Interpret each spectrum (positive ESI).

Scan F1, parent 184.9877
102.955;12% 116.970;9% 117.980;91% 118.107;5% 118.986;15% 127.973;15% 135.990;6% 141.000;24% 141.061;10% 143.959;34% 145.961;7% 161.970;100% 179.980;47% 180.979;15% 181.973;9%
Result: Likely inorganic or metal-containing ion. (p = 0.80). Elutes at 14.3 min.

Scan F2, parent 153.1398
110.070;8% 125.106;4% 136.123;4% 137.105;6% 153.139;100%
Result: Tentative composition C9H17N2+. Elutes at 14.5 min.

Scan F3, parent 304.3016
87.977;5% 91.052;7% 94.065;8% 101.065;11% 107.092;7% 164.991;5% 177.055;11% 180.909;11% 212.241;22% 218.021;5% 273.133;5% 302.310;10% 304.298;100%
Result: Tentative composition C21H38N+. A better scan would help confirm this. Elutes at 14.5 min.

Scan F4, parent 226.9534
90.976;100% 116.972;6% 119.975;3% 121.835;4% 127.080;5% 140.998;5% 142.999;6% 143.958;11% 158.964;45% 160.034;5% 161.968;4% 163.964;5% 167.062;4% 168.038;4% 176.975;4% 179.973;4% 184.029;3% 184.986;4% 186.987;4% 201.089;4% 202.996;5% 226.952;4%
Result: Reads as salt cluster ion (C3HO4F3Na3+). A better scan would help confirm this. (p = 0.95). Elutes at 14.5 min.

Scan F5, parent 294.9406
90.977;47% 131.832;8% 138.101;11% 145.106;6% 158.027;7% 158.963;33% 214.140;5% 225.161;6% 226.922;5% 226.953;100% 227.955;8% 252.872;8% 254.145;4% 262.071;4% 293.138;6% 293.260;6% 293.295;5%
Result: Likely inorganic or metal-containing ion. (p = 0.80). Elutes at 14.5 min.

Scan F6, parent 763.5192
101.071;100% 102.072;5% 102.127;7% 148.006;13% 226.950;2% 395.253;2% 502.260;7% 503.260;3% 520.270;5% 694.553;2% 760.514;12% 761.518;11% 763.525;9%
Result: Small ions: 102.127 C6H16N+, 101.071 C4H9N2O+. Elutes at 14.6 min.

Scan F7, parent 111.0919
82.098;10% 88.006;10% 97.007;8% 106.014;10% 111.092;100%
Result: Tentative composition C6H11N2+. A better scan would help confirm this. Elutes at 14.6 min.

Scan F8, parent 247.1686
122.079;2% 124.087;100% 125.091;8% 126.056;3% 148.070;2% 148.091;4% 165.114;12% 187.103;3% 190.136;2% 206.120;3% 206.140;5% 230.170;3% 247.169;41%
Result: Tentative composition C12H19N6+. A better scan would help confirm this. (p = 0.85). Elutes at 14.6 min.
Peaks: 124.087 = C6H10N3+ | 165.114 = C8H13N4+ (C4H6N2 lost) | 206.140 = C10H16N5+ (C2H3N lost) | 247.169 = C12H19N6+ (precursor)

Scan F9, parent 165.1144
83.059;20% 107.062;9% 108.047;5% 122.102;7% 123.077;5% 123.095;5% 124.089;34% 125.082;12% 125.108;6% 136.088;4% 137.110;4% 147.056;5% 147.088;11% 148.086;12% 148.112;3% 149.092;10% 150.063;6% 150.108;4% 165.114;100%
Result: The ion is C8H13N4+. A better scan would help confirm this. Elutes at 14.6 min.

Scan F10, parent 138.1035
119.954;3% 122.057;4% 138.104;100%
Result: Tentative composition C7H12N3+. A better scan would help confirm this. Elutes at 14.6 min.

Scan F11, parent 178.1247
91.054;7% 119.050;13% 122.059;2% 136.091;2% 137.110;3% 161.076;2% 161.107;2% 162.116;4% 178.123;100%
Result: The ion is C11H16NO+. A better scan would help confirm this. (p = 0.92). Elutes at 14.6 min.
Ranked candidates for C11H16NO [M]+: (2-formylphenyl)methyl-trimethylazanium, C[N+](C)(C)Cc1ccccc1C=O 27% | trimethyl-(4-methylbenzoyl)azanium, Cc1ccc(C(=O)[N+](C)(C)C)cc1 7% | (4-formylphenyl)methyl-trimethylazanium, C[N+](C)(C)Cc1ccc(C=O)cc1 5% | [(E)-2-(4-hydroxyphenyl)ethenyl]-trimethylazanium, C[N+](C)(C)C=Cc1ccc(O)cc1 4% | (3-formylphenyl)methyl-trimethylazanium, C[N+](C)(C)Cc1cccc(C=O)c1 3% | none of these 54%
Peaks: 91.054 = C7H7+ (C4H9NO lost) | 119.050 = C8H7O+ (C3H9N lost) | 122.059 = C7H8NO+ (C4H8 lost) | 178.123 = C11H16NO+ (precursor)

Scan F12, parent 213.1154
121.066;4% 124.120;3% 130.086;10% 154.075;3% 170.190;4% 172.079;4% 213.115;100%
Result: Tentative composition C12H13N4+. A better scan would help confirm this. Elutes at 14.6 min.

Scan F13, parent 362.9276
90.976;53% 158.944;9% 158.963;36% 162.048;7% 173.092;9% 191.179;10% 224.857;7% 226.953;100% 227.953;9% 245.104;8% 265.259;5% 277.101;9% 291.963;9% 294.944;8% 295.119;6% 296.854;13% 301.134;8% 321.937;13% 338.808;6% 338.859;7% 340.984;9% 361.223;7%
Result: Likely inorganic or metal-containing ion. (p = 0.80). Elutes at 14.7 min.

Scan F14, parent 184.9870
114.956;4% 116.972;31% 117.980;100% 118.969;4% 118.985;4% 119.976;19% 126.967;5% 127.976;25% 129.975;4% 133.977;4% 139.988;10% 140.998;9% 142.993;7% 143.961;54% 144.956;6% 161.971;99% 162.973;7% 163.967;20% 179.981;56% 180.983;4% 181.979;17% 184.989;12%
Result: Likely inorganic or metal-containing ion. (p = 0.80). Elutes at 14.7 min.

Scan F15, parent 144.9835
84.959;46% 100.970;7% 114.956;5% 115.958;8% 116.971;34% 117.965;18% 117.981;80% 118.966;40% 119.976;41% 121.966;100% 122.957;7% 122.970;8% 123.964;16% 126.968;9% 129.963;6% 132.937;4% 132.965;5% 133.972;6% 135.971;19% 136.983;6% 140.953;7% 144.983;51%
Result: Likely inorganic or metal-containing ion. (p = 0.80). Elutes at 14.7 min.

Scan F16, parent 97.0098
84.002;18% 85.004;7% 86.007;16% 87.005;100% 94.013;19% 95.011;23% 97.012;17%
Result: Tentative composition C2H3F2O2+. A better scan would help confirm this. Some main peaks are unassigned, so the spectrum may be mixed. Elutes at 14.7 min.

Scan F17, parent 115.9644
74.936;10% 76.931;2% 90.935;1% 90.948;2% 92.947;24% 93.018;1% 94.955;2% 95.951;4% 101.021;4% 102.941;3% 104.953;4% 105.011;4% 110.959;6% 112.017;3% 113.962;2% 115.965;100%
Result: Likely inorganic or metal-containing ion. (p = 0.80). Elutes at 14.7 min.

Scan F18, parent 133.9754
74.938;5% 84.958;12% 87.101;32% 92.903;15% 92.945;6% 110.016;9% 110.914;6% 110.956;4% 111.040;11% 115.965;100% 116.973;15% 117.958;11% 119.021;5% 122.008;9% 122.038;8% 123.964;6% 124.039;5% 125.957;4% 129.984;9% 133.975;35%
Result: Likely inorganic or metal-containing ion. A better scan would help confirm this. (p = 0.78). Elutes at 14.7 min.

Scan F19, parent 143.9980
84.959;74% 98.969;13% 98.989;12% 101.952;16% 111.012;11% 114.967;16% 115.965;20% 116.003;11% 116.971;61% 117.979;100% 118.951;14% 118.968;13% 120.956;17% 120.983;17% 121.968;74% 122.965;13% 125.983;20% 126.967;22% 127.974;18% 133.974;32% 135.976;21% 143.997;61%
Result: Likely inorganic or metal-containing ion. (p = 0.80). Elutes at 14.7 min.

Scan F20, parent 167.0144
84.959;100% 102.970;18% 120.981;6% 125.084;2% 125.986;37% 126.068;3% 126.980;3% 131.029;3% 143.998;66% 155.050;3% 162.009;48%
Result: Reads as manganese adduct ion (MnC6H10NO+). (p = 0.63). Elutes at 14.8 min.

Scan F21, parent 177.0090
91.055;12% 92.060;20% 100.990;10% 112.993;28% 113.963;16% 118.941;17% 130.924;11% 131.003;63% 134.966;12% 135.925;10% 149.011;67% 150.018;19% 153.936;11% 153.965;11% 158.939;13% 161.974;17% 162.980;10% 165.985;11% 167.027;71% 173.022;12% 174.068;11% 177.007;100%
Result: Likely metal adduct ion. A better scan would help confirm this. (p = 0.95). Elutes at 14.8 min.

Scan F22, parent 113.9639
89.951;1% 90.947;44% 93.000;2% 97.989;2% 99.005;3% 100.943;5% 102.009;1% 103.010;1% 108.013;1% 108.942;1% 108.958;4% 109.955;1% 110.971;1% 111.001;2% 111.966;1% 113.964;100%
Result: Likely inorganic or metal-containing ion. (p = 0.80). Elutes at 14.8 min.

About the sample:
Source: Mus musculus
MS platform: maXis
Method: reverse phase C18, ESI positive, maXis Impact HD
Strain: C57Bl/6
Time: 6 months
Health: NASH, obese, no b or t cells
Treatment: high-fat diet
Material: feces
Extract: ethanol-water (9:1)
Antibiotics: none
Project: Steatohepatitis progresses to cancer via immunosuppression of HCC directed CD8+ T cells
